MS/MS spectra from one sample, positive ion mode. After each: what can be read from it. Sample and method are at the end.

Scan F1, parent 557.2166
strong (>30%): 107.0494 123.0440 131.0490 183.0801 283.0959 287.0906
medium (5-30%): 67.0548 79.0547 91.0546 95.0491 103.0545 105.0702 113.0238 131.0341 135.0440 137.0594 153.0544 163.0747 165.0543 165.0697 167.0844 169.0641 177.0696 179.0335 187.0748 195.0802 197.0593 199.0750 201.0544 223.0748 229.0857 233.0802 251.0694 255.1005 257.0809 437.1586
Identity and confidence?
Ranked ion formulas (unconfirmed): C33H33O8+, score 0.66. If right, neutral C33H32O8, [M+H]+. If C33H33O8+: main product ions: 437.1586 C25H25O7+, 287.0906 C16H15O5+, 283.0959 C17H15O4+, 257.0809 C15H13O4+, 251.0694 C16H11O3+, 233.0802 C13H13O4+, 229.0857 C14H13O3+, 223.0748 C15H11O2+, 201.0544 C12H9O3+, 199.0750 C13H11O2+, 197.0593 C13H9O2+, 195.0802 C14H11O+, 187.0748 C12H11O2+, 183.0801 C13H11O+, 179.0335 C9H7O4+, 177.0696 C14H9+, 169.0641 C12H9O+, 165.0697 C13H9+, 165.0543 C9H9O3+, 163.0747 C10H11O2+, 153.0544 C8H9O3+, 137.0594 C8H9O2+, 135.0440 C8H7O2+, 131.0490 C9H7O+, 131.0341 C5H7O4+, 123.0440 C7H7O2+, 113.0238 C5H5O3+, 107.0494 C7H7O+, 105.0702 C8H9+, 103.0545 C8H7+, 95.0491 C6H7O+, 91.0546 C7H7+, 79.0547 C6H7+, 67.0548 C5H7+. Energy setting: 27.5.

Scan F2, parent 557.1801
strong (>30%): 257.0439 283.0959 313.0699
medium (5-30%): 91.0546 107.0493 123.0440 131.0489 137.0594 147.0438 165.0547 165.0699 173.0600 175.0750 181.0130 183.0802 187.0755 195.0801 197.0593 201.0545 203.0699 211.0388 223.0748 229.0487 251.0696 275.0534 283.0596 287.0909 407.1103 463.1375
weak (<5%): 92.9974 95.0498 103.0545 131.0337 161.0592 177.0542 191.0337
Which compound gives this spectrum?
Fragments with one fitting formula: 123.0440 C7H7O2+, 107.0493 C7H7O+, 91.0546 C7H7+. Ranked ion formulas (unconfirmed): C24H33N2O11S+, score 0.48. Energy setting: 27.5.

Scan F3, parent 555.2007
strong (>30%): 153.0543 [C8H9O3+] 281.0799 [C17H13O4+] 405.1320 [C24H21O6+]
medium (5-30%): 107.0492 [C7H7O+] 131.0488 [C9H7O+] 137.0595 [C8H9O2+] 157.0645 [C11H9O+] 165.0693 [C13H9+] 179.0850 [C14H11+] 181.0642 [C13H9O+] 183.0801 [C13H11O+] 193.0639 195.0799 [C14H11O+] 207.0800 [C15H11O+] 210.0670 211.0751 [C14H11O2+] 225.0905 [C15H13O2+] 235.0747 [C16H11O2+] 253.0852 [C16H13O3+] 263.0698 [C17H11O3+] 266.0564
weak (<5%): 123.0438 144.0567 167.0698 167.0851 178.0772 182.0723 185.0595 189.0694 [C15H9+] 197.0954 221.0587 227.0695 238.0615 239.0687 254.0935 373.1053
Which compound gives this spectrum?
Ion C33H31O8+, likely [M+H]+ of C33H30O8; structure open. Estimated probability 0.77. Energy setting: 27.5.

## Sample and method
Study organism: Cercis glabra
MS platform: Q Exactive
Title: Reference metabolome of Cercis glabra, several tissues, redundant spectra removed
